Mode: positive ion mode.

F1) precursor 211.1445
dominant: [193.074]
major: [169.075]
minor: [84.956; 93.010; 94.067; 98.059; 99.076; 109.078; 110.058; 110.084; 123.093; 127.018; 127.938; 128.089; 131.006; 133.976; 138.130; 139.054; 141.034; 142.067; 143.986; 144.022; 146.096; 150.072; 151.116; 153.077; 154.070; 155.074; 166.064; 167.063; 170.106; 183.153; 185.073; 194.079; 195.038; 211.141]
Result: Ion formula probably C11H19N2O2+. Some main peaks are unassigned, so the spectrum may be mixed. tR 4.5 min.

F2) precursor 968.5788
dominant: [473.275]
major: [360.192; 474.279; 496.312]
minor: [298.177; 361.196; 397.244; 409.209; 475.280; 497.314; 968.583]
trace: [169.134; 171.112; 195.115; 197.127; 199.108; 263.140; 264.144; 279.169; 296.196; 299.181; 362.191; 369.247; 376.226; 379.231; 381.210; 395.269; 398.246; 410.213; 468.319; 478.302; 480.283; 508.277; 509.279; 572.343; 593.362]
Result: Fragments: 395.269 C25H35N2O2+, 296.196 C15H26N3O3+, 263.140 C14H19N2O3+, 197.127 C10H17N2O2+. C49H78N9O11+; most likely C49H77N9O11 as [M+H]+. No structure assigned. Class: Polypeptides. (p = 0.90). tR 4.4 min.
Chance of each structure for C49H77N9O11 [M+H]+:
- 0.38 CC(C)CC(NC(=O)C(Cc1ccccc1)NC(=O)C1CCCN1C(=O)C1CCCN1C(=O)C(NC(=O)C(NC(=O)C(NC(=O)C1CCCN1C(=O)C(N)C(C)O)C(C)C)C(C)C)C(C)C)C(=O)O
- 0.62 not listed

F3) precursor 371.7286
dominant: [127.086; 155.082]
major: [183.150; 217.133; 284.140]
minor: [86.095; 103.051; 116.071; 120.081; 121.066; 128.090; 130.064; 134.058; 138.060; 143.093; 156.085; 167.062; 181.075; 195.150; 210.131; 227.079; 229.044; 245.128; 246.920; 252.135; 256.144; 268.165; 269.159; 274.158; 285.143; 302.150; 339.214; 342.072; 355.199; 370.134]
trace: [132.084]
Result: By mass alone: 121.066 C8H9O+, 120.081 C8H10N+, 116.071 C5H10NO2+, 86.095 C5H12N+. Possible markers: 120.081 (phenylalanine immonium), 86.095 (leucine or isoleucine immonium). tR 4.3 min.

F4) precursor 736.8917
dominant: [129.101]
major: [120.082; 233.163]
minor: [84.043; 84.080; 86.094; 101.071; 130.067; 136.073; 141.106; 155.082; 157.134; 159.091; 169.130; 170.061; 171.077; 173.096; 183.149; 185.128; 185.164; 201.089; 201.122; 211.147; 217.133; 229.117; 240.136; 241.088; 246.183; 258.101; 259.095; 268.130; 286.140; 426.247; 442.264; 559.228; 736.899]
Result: By mass alone: 159.091 C10H11N2+, 157.134 C8H17N2O+, 120.082 C8H10N+, 101.071 C4H9N2O+, 84.080 C5H10N+. Possible markers: 159.091 (tryptophan immonium), 120.082 (phenylalanine immonium), 84.080 (lysine or pipecolate immonium). tR 4.5 min.

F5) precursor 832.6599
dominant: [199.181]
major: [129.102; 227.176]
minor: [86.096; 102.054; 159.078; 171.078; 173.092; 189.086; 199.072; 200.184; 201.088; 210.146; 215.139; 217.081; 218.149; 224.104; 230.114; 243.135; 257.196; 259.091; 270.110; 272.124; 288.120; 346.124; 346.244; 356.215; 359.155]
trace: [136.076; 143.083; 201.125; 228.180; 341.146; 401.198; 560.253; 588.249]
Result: By mass alone: 136.076 C8H10NO+, 102.054 C4H8NO2+, 86.096 C5H12N+. tR 4.2 min.

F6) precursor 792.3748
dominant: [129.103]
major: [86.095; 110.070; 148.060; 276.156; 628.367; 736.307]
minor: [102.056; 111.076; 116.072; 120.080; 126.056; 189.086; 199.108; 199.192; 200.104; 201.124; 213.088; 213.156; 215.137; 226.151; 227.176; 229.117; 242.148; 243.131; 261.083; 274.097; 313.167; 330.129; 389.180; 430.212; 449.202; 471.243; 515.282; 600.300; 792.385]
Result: By mass alone: 129.103 C6H13N2O+, 120.080 C8H10N+, 102.056 C4H8NO2+. Possible markers: 120.080 (phenylalanine immonium). tR 4.2 min.

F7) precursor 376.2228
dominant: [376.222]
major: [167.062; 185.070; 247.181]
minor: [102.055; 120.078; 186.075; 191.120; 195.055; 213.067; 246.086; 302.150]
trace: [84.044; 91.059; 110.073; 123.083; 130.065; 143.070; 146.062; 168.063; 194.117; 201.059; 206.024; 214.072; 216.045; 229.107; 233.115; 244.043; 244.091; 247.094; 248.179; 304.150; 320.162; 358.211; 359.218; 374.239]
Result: Neutral losses: H2O to 358.211, C5H7NO3 to 247.181. Main product ions: 247.181 C15H23N2O+, 185.070 C11H9N2O+. Ion formula probably C20H30N3O4+. (p = 0.69). tR 4.4 min.

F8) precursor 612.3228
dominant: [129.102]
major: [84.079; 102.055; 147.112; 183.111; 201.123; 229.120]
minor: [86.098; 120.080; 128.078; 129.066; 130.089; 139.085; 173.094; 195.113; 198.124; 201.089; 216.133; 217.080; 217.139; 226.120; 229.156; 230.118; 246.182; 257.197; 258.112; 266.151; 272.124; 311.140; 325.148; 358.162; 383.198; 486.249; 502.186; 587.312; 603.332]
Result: By mass alone: 147.112 C6H15N2O2+, 120.080 C8H10N+, 102.055 C4H8NO2+. Possible markers: 120.080 (phenylalanine immonium). tR 4.3 min.

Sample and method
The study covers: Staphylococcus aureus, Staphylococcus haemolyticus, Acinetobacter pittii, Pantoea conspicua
Acquired on: maXis
Study design: Bacterial isolates from the International Space Station were extracted with 50% methanol and profiled by C18 LC-MS/MS in positive mode. The study pairs metabolomic data with metagenomes of each isolate. Runs include isolate samples, solvent and resuspension buffer blanks.
Preparation in this study: 50% MeOH extraction of bacterial isolates; C18 reversed-phase UHPLC, Bruker maXis Impact QTOF, positive mode LC-MS/MS, 5 uL injection.
Method: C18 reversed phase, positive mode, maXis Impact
Extract: 50% methanol
Material: bacterial isolate extract
Title: Metabolome vs Metagenome Project
MassIVE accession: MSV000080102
